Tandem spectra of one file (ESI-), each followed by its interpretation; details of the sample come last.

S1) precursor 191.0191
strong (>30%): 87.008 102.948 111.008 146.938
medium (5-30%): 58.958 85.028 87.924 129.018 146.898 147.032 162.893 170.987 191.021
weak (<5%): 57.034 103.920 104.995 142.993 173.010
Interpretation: The ion is C6H7O7-. The spectrum may be mixed. Eluted at 4.7 min. Collision energy 40.

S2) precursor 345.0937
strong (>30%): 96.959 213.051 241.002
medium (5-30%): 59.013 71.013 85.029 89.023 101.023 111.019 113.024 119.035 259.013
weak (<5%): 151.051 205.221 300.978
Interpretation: Ion formula probably C13H17N2O9-. A better scan would help confirm this. The spectrum may be mixed. Eluted at 4.7 min. Collision energy 40.

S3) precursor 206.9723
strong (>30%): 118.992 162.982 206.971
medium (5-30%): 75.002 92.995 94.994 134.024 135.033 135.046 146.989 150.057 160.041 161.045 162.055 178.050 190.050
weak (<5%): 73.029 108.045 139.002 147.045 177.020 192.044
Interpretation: Precursor loses CO2 to 162.982. The spectrum may be mixed. Eluted at 4.7 min. Collision energy 40.

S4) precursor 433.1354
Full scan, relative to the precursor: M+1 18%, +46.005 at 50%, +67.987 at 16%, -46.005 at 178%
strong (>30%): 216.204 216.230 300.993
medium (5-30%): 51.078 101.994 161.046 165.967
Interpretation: Ion formula probably C18H25O12-. A better scan would help confirm this. Much of the strong signal is not assigned to this ion. Eluted at 4.7 min. Collision energy 40.

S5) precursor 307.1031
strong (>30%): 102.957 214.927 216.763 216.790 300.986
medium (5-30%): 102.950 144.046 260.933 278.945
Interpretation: Ion formula probably C12H19O9-. Another ion of the same compound would help confirm this. Much of the strong signal is not assigned to this ion. The spectrum may be mixed. Eluted at 4.6 min. Collision energy 40.

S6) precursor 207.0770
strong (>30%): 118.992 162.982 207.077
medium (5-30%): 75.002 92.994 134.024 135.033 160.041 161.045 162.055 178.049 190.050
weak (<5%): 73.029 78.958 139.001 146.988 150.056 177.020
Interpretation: Unassigned. The spectrum may be mixed. Eluted at 4.7 min. Collision energy 40.

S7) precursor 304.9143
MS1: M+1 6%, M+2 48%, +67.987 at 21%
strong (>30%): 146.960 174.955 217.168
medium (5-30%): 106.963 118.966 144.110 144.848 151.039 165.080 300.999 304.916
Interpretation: Reads as inorganic or metal-containing ion. A better scan would help confirm this. Estimated probability 0.78. Eluted at 4.6 min. Collision energy 40.

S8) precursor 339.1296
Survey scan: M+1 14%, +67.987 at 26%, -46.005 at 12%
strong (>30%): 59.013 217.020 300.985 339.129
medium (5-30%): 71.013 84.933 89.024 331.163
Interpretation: Ion formula probably C13H23O10-. Eluted at 4.7 min. Collision energy 40.

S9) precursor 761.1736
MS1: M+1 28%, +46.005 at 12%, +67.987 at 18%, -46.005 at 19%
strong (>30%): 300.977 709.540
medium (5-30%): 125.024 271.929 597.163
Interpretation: Ion formula probably C29H36F3O20-. Another ion of the same compound would help confirm this. Estimated probability 0.51. Eluted at 4.8 min. Collision energy 40.

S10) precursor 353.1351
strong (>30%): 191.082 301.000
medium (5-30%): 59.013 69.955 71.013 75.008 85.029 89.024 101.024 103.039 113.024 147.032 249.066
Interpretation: Ion formula probably C16H21N2O7-. Estimated probability 0.62. The spectrum may be mixed. Eluted at 4.7 min. Collision energy 40.
Peak assignments: 59.013 C2H3O2- | 71.013 C3H3O2- | 75.008 C2H3O3- | 85.029 C4H5O2- | 89.024 C3H5O3- | 101.024 C4H5O3- | 103.039 C4H7O3- | 113.024 C5H5O3- | 147.032 C8H5NO2-• | 191.082 C10H11N2O2- loss of C6H10O5 | 249.066 C15H9N2O2- loss of CH12O5
Chance of each structure for C16H22N2O7 [M-H]-: OCC1OC(ONCCc2c[nH]c3ccc(O)cc23)C(O)C(O)C1O 0.48 | none of these 0.52

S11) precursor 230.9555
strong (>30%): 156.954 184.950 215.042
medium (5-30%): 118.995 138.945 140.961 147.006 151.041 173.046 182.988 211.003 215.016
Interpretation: Reads as inorganic or metal-containing ion. A better scan would help confirm this. Estimated probability 0.78. The spectrum may be mixed. Eluted at 4.7 min. Collision energy 40.

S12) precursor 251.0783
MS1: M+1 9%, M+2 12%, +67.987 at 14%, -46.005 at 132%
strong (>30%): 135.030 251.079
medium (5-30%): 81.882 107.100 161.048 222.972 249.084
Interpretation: Formula candidates: C10H11N4O4-, score 0.20; C10H19O3S2-, score 0.17. Eluted at 4.6 min. Collision energy 40.

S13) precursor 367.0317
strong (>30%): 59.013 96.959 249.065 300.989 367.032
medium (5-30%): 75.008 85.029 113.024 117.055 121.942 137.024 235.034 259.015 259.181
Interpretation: Not annotated. The spectrum may be mixed. Eluted at 4.7 min. Collision energy 40.

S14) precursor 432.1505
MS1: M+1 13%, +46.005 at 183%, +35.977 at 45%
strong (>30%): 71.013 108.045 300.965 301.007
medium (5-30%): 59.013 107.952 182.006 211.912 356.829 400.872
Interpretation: Precursor loses C12H20O10 to 108.045. Eluted at 4.7 min. Collision energy 40.

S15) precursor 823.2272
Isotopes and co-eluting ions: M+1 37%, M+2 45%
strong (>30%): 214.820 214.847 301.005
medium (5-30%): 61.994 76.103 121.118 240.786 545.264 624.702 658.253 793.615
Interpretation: Ion formula probably C31H48ClO23-. Another ion of the same compound would help confirm this. Much of the strong signal is not assigned to this ion. Eluted at 4.7 min. Collision energy 40.

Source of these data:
Species: Triticum aestivum
Acquired on: Thermo Q Exactive HF-X Orbitrap
Material: grain
Strain: Zhoumai 22
Method: negative polarity, C18
Extract: 80% methanol
This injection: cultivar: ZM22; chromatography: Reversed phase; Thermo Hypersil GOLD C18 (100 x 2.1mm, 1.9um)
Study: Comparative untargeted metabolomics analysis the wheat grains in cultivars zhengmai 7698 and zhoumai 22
